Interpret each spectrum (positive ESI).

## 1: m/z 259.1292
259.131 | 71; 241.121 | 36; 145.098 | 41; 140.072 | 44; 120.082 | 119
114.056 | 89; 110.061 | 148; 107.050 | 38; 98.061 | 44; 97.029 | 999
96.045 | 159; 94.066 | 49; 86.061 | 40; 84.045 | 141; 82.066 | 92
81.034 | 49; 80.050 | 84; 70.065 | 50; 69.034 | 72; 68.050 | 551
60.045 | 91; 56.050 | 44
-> Likely formula C11H18N2O5 ([M+H]+, ion C11H19N2O5+). It comes off at 0.6 min.
Peak assignments: 259.131: C11H19N2O5+ (precursor) | 145.098: C6H13N2O2+ (loss of C5H6O3) | 120.082: C8H10N+ (loss of C3H9NO5) | 114.056: C5H8NO2+ (loss of C6H11NO3) | 110.061: C6H8NO+ (loss of C5H11NO4) | 98.061: C5H8NO+ (loss of C6H11NO4) | 97.029: C5H5O2+ (loss of C6H14N2O3) | 96.045: C5H6NO+ (loss of C6H13NO4) | 94.066: C6H8N+ (loss of C5H11NO5) | 86.061: C4H8NO+ (loss of C7H11NO4) | 84.045: C4H6NO+ (loss of C7H13NO4) | 82.066: C5H8N+ (loss of C6H11NO5) | 81.034: C5H5O+ (loss of C6H14N2O4) | 80.050: C5H6N+ (loss of C6H13NO5) | 70.065: C4H8N+ (loss of C7H11NO5) | 69.034: C4H5O+ (loss of C7H14N2O4) | 68.050: C4H6N+ (loss of C7H13NO5) | 60.045: C2H6NO+ (loss of C9H13NO4) | 56.050: C3H6N+

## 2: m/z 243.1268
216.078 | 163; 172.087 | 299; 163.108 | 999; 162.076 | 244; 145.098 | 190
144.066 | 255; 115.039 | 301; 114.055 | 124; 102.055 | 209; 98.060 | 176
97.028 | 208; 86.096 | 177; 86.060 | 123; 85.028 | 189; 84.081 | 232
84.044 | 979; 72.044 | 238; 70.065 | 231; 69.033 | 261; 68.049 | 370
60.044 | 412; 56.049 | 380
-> Small ions: 98.060 C5H8NO+, 86.096 C5H12N+, 86.060 C4H8NO+, 84.081 C5H10N+, 84.044 C4H6NO+, 72.044 C3H6NO+, 70.065 C4H8N+, 69.033 C4H5O+, 68.049 C4H6N+, 60.044 C2H6NO+, 56.049 C3H6N+. Possible markers: 86.096 (leucine or isoleucine immonium), 84.081 (lysine or pipecolate immonium), 84.044 (glutamate or glutamine fragment). It comes off at 0.6 min.

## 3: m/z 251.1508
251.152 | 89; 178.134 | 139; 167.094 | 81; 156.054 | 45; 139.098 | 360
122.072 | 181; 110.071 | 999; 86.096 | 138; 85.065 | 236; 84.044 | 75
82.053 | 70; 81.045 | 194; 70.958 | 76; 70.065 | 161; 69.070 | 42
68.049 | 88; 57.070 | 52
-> Likely formula C12H18N4O2 ([M+H]+, ion C12H19N4O2+). It comes off at 0.6 min.
Possible structures for C12H18N4O2 [M+H]+ (probability): 14% Cyclo(histidyl-leucyl), CC(C)CC1NC(=O)C(Cc2cnc[nH]2)NC1=O | 3% CCC(C)C1NC(=O)C(Cc2cnc[nH]2)NC1=O (in silico) | 83% none of these
Peak assignments: 251.152: C12H19N4O2+ (precursor) | 178.134: C10H16N3+ (loss of C2H3NO2) | 139.098: C6H11N4+ (loss of C6H8O2) | 122.072: C6H8N3+ (loss of C6H11NO2) | 110.071: C5H8N3+ (loss of C7H11NO2) | 86.096: C5H12N+ (loss of C7H7N3O2) | 85.065: C5H9O+ (loss of C7H10N4O) | 84.044: C4H6NO+ (loss of C8H13N3O) | 81.045: C4H5N2+ (loss of C8H14N2O2) | 70.065: C4H8N+ (loss of C8H11N3O2) | 69.070: C5H9+ (loss of C7H10N4O2) | 68.049: C4H6N+ (loss of C8H13N3O2) | 57.070: C4H9+ (loss of C8H10N4O2)

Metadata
Organism or sample type: Burkholderia
MS platform: Orbitrap ID-X
Method: Orbitrap ID-X LC-MS/MS
Extract: XAD resin
Medium: M9
Project: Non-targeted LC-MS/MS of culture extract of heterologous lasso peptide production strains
